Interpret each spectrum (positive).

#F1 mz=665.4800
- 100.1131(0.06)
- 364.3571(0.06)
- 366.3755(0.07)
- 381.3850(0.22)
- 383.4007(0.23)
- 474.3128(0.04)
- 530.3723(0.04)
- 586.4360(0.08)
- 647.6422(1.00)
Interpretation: Ion formula probably C40H66NaO6+. Another ion of the same compound would help confirm this. Some main peaks are unassigned, so the spectrum may be mixed. Eluted at 10.5 min.

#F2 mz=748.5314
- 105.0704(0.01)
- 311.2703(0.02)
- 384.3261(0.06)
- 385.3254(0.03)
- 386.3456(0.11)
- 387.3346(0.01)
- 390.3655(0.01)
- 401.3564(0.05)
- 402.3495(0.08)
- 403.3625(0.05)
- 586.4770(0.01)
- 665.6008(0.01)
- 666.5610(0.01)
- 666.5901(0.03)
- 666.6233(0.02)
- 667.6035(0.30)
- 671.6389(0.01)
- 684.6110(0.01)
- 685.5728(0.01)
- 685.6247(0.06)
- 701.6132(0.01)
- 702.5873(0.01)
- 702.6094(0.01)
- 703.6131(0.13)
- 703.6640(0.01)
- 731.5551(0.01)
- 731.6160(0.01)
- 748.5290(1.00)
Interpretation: Composition C41H75NNaO9+; not identified further. Another ion of the same compound would help confirm this. Eluted at 10.5 min.

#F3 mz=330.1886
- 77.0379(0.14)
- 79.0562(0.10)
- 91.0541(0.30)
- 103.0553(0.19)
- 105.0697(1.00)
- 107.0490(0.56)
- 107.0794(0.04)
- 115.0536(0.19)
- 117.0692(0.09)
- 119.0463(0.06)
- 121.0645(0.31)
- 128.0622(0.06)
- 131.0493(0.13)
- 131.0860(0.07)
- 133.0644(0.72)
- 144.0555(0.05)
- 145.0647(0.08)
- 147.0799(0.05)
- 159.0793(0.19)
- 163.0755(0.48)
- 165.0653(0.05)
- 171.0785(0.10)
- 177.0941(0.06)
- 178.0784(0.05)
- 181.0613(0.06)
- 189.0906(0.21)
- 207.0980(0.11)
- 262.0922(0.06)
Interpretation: Small ions: 131.0860 C10H11+, 103.0553 C8H7+. Eluted at 10.5 min.

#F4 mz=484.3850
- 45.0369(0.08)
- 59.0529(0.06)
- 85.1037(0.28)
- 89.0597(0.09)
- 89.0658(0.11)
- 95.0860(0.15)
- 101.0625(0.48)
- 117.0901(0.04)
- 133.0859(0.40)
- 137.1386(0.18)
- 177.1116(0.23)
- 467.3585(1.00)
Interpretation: Losses from the precursor: NH3 to 467.3585. Small ions: 95.0860 C7H11+, 89.0597 C4H9O2+. Eluted at 10.7 min.

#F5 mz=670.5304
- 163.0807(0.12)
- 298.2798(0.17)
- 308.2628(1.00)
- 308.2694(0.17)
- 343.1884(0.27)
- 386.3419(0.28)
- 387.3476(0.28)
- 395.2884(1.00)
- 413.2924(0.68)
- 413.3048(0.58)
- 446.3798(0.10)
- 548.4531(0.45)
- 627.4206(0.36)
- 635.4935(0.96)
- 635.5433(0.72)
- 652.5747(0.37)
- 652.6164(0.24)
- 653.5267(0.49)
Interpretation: Ion formula probably C37H72N3O7+. This scan alone may not settle the call. Eluted at 10.7 min.

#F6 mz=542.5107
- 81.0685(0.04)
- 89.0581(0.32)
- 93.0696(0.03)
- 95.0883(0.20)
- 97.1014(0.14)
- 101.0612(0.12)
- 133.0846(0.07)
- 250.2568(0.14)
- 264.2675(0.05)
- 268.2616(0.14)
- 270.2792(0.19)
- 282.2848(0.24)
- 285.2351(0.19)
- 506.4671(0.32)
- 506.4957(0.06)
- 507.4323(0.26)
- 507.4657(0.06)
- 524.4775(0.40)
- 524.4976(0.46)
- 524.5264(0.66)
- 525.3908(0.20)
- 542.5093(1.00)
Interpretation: Losses from the precursor: H2O to 524.4976. Small ions: 101.0612 C5H9O2+, 97.1014 C7H13+. Eluted at 10.7 min.

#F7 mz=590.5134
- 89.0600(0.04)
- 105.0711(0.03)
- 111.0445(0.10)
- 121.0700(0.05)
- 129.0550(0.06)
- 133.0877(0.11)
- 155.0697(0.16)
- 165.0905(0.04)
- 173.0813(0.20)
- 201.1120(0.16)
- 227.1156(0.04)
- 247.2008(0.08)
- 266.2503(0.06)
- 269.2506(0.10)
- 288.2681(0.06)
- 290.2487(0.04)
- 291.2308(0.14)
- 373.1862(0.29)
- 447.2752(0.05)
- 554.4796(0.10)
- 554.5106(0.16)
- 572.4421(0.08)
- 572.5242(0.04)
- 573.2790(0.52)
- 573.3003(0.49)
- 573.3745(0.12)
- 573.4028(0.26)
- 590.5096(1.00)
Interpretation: Ion formula probably C35H69NNaO4+. Another ion of the same compound would help confirm this. Eluted at 10.8 min.

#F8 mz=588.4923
- 79.0550(0.18) [C6H7+]
- 93.0733(0.11)
- 95.0874(0.20)
- 133.0665(0.27) [C9H9O+]
- 181.0859(0.32) [C10H13O3+]
- 262.2540(1.00) [C18H32N+]
Interpretation: A weak lead: Cer 35:2;O3, C35H67NO4, [M+Na]+. Another ion of the same compound would help confirm this. Eluted at 10.8 min.

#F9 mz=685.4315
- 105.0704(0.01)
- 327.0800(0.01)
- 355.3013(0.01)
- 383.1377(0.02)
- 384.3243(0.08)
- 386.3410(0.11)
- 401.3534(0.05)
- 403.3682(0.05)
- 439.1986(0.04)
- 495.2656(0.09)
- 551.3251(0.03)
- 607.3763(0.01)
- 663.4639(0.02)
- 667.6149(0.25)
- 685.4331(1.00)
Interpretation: Ion formula probably C42H63NaO4P+. Another ion of the same compound would help confirm this. Eluted at 10.8 min.

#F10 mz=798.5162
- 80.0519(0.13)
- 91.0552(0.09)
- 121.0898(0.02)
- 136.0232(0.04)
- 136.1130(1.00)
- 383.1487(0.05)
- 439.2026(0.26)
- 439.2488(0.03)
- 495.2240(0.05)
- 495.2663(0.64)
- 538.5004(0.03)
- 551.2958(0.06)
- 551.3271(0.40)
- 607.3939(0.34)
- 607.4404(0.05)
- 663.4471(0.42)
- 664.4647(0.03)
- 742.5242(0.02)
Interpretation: Small ions: 136.1130 C9H14N+, 91.0552 C7H7+. Eluted at 10.9 min.

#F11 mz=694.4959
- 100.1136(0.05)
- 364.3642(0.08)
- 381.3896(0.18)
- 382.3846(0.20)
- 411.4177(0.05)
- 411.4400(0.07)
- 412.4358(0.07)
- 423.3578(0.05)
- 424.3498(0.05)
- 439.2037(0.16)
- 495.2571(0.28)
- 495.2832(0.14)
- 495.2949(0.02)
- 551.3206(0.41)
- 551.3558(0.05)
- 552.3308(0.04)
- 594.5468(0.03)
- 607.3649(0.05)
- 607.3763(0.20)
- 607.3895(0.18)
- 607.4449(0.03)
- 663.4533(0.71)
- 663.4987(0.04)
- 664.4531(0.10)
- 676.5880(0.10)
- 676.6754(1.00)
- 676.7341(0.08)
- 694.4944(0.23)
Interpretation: Losses from the precursor: CH5N to 663.4533. Small ions: 100.1136 C6H14N+. Eluted at 10.9 min.

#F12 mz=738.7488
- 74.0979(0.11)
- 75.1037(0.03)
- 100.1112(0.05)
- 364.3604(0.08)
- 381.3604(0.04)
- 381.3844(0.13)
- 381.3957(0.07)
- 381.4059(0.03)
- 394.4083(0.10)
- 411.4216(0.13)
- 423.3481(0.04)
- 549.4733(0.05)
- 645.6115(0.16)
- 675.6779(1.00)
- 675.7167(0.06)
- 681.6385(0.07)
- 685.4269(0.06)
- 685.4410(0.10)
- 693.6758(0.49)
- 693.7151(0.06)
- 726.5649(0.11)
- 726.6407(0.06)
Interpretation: Formula candidates: C51H96NO+ (49% of fragment height). Assuming C51H96NO+: fragments: 675.6779 C49H87+, 394.4083 C26H52NO+, 364.3604 C24H46NO+. Eluted at 10.9 min.

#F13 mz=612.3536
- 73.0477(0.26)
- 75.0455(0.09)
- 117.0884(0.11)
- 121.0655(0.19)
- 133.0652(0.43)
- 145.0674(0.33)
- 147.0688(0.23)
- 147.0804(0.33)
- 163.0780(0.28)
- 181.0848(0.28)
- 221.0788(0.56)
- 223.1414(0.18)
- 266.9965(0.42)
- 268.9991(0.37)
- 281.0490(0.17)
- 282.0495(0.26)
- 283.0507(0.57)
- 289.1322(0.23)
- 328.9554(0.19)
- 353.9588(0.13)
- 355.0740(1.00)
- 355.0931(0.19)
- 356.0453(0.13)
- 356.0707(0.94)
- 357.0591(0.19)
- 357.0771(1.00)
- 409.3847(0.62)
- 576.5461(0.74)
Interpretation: Small ions: 75.0455 C3H7O2+. Eluted at 11.1 min.

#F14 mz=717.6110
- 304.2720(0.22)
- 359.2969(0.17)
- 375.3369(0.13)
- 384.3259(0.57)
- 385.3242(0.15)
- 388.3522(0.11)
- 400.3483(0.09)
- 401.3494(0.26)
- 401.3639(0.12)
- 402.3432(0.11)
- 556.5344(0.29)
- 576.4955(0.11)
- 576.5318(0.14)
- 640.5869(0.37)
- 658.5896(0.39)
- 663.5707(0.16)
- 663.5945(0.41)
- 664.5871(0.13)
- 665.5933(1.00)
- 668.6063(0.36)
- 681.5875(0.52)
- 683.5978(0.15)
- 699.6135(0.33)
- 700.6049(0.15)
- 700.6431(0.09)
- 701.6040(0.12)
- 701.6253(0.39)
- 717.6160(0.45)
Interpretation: Losses from the precursor: 2 H2O to 681.5875. Eluted at 11.1 min.

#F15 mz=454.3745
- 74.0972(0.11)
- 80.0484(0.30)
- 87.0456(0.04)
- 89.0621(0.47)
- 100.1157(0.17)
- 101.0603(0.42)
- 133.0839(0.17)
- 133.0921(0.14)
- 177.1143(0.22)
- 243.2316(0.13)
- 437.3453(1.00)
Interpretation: Losses from the precursor: NH3 to 437.3453. Small ions: 74.0972 C4H12N+. Eluted at 11.1 min.

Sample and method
Source given for the study: unidentified soil organisms
Mass spectrometer: TripleTOF 5600
This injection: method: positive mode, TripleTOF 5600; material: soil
Data set: Nitrogen deposition soil samples
